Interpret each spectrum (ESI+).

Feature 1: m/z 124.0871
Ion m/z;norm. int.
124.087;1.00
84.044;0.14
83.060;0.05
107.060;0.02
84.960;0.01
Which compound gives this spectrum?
Tentative composition C6H10N3+. Eluted at 6.4 min.

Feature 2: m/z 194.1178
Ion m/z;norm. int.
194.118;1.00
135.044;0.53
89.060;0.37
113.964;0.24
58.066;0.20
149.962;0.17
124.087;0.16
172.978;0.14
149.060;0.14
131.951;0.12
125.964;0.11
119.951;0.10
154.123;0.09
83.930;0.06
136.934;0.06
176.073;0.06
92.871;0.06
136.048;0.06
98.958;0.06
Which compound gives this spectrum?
Tentative composition C11H16NO2+. Eluted at 6.5 min.

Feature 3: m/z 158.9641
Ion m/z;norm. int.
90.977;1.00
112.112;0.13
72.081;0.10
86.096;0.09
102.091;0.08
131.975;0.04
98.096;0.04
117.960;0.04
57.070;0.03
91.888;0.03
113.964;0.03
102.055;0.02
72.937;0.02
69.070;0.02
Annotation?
No confident formula. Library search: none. Eluted at 6.4 min.

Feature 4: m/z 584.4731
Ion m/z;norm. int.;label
89.060;1.00;C4H9O2+
133.086;0.71;C6H13O3+
177.112;0.19;C8H17O4+
371.228;0.16;C16H35O9+
91.889;0.11;
87.044;0.07;C4H7O2+
492.817;0.06;
90.977;0.05;
198.042;0.05;
296.935;0.05;
387.148;0.05;
405.657;0.05;
206.245;0.05;
156.864;0.05;
374.039;0.05;
507.868;0.04;
509.893;0.04;
309.972;0.04;
68.997;0.04;C3HO2+
183.018;0.04;
98.921;0.04;
77.045;0.04;
What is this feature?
Ion C30H66NO9+, likely [M+NH4]+ of C30H62O9; structure open. This scan alone may not settle the call. Eluted at 6.5 min.
Possible structures for C30H62O9 [M+NH4]+ (probability): CCCCCCCCCCCCCCOCCOCCOCCOCCOCCOCCOCCOCCO, p=0.39; CCCCCCCCCCCCOCC(C)OCC(C)OCCOCCOCCOCCOCCOCCO, p=0.06; none of these, p=0.55

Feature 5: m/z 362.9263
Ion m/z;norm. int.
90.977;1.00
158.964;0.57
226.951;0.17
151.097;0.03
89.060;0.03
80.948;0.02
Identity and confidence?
Reads as salt cluster ion (C5H5O10Na6+). Eluted at 6.5 min.

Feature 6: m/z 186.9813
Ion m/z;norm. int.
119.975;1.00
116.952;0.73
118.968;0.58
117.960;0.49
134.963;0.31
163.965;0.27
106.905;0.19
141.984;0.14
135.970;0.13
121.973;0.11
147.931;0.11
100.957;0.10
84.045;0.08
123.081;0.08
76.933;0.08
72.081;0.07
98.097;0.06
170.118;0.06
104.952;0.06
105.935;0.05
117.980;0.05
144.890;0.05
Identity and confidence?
Reads as inorganic or metal-containing ion. Eluted at 6.4 min.

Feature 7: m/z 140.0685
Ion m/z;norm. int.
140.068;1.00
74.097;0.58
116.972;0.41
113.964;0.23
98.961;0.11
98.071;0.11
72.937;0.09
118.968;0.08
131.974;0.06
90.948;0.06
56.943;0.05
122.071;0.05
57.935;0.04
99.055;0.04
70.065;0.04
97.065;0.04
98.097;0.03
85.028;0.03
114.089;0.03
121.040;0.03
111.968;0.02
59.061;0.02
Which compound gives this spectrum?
Small ions: 99.055 C4H7N2O+, 98.071 C4H8N3+, 70.065 C4H8N+. No confident formula. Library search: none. Eluted at 6.5 min.

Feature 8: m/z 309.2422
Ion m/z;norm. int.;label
90.977;1.00;
179.143;0.84;C12H19O+
277.216;0.82;C18H29O2+ (loss of CH4O)
71.086;0.63;C5H11+
99.080;0.49;C6H11O+
81.070;0.46;C6H9+
95.085;0.43;C7H11+
151.112;0.43;C10H15O+
93.070;0.39;C7H9+
135.117;0.36;C10H15+
121.101;0.36;C9H13+
67.055;0.34;C5H7+
161.132;0.33;C12H17+
109.101;0.31;C8H13+
107.086;0.30;C8H11+
79.054;0.27;C6H7+
184.889;0.25;
69.070;0.24;C5H9+
278.220;0.23;
83.086;0.22;C6H11+
97.101;0.21;C7H13+
133.101;0.21;C10H13+
Best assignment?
Ion formula C19H33O3+; adduct and structure open. Eluted at 6.4 min.
